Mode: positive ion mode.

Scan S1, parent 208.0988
Strong (over 33%): m/z 126.021 [C2H8NO3S+ (C6H10 lost)]
Medium (8 to 33%): m/z 108.010 [C2H6NO2S+ (C6H12O lost)]; 208.098 [C8H18NO3S+ precursor]
Weak (up to 8%): m/z 108.915; 109.100; 127.021; 132.904; 147.973; 148.945; 149.057; 150.053; 150.943; 152.048; 161.080; 190.945
ID: [M+H]+ of C8H17NO3S; best candidate, uncertain: CHES, O=S(=O)(O)CCNC1CCCCC1. Likely class: Organic sulfonic acids and derivatives. Retention 3.1 min. Collision energy 14.
Candidates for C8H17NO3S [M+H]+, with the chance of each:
- 0.61 CHES, O=S(=O)(O)CCNC1CCCCC1
- 0.39 something else

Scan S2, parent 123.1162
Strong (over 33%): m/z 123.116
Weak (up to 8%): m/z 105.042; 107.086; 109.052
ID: Tentative composition C9H15+. Retention 4.4 min. Collision energy 7.

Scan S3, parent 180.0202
Strong (over 33%): m/z 117.056 [C8H7N+•]; 152.025 [C8H7ClN+ (CO lost)]; 180.020 [C9H7ClNO+ precursor]
Medium (8 to 33%): m/z 116.049 [C8H6N+ (CHClO lost)]; 152.046; 153.055; 163.074
Weak (up to 8%): m/z 106.062; 113.020; 118.059; 121.026; 124.051; 125.015 [C7H6Cl+ (C2HNO lost)]; 135.043; 139.038; 143.072; 143.084; 154.022
ID: Tentative composition C9H7ClNO+. Likely class: Indoles and derivatives. Retention 4.4 min. Collision energy 12.

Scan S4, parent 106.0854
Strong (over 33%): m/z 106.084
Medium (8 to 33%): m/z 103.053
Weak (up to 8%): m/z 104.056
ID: Composition C4H12NO2+; not identified further. Possibly formed in the source. Retention 5.7 min. Collision energy 6.

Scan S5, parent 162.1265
Strong (over 33%): m/z 162.127 [C11H16N+ precursor]
Medium (8 to 33%): m/z 146.095 [C10H12N+ (CH4 lost)]
Weak (up to 8%): m/z 102.954; 104.993; 105.069 [C8H9+ (C3H7N lost)]; 116.053; 119.084 [C9H11+ (C2H5N lost)]; 120.080 [C8H10N+ (C3H6 lost)]; 121.061; 121.089 [C8H11N+•]; 122.091; 131.071; 133.100 [C10H13+ (CH3N lost)]; 135.043; 143.995; 145.066; 145.099; 147.103 [C10H13N+•]
ID: Tentative composition C11H16N+. Retention 5.7 min. Collision energy 11.
Candidates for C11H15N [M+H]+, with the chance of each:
- 0.14 2,5-dimethyl-5,6,7,8-tetrahydroquinoline, Cc1ccc2c(n1)CCCC2C
- 0.07 N,N-dimethyl-4-prop-2-enylaniline, C=CCc1ccc(N(C)C)cc1
- 0.04 C=C(C)C=C1CCC=NC1=CC
- 0.75 something else

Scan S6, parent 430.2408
Strong (over 33%): m/z 115.038 [C5H7O3+]; 123.115 [C9H15+]; 159.064 [C7H11O4+]; 216.122 [C10H18NO4+]
Medium (8 to 33%): m/z 105.068; 110.095; 113.058; 119.086 [C9H11+]; 144.064 [C6H10NO3+]; 151.145; 160.068; 217.122 [C14H17O2+]; 242.139
Weak (up to 8%): m/z 102.090 [C5H12NO+]; 116.042; 158.913; 237.160; 295.134
ID: Tentative composition C21H36NO8+. Retention 5.9 min. Collision energy 32.

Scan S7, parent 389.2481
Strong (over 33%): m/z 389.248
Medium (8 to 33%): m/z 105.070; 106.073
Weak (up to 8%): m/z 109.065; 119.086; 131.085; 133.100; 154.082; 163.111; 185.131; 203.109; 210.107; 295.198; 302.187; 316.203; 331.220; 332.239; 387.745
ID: Low-mass fragments fit 163.111 C11H15O+, 133.100 C10H13+, 131.085 C10H11+, 109.065 C7H9O+, 105.070 C8H9+. No formula scored well. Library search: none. Retention 6.0 min. Collision energy 29.

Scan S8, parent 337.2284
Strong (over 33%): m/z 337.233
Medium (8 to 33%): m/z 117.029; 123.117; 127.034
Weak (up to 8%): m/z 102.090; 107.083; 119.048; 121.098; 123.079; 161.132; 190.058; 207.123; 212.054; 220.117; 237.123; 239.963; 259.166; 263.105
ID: Low-mass fragments fit 161.132 C12H17+. No formula scored well. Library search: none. Retention 6.7 min. Collision energy 25.

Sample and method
Organism: Homo sapiens
Instrument: Agilent 6550 QTOF
Sample metadata: method: RPLC positive mode; material: follicular fluid; fertility status: Control; sample source: Follicular fluid
Study: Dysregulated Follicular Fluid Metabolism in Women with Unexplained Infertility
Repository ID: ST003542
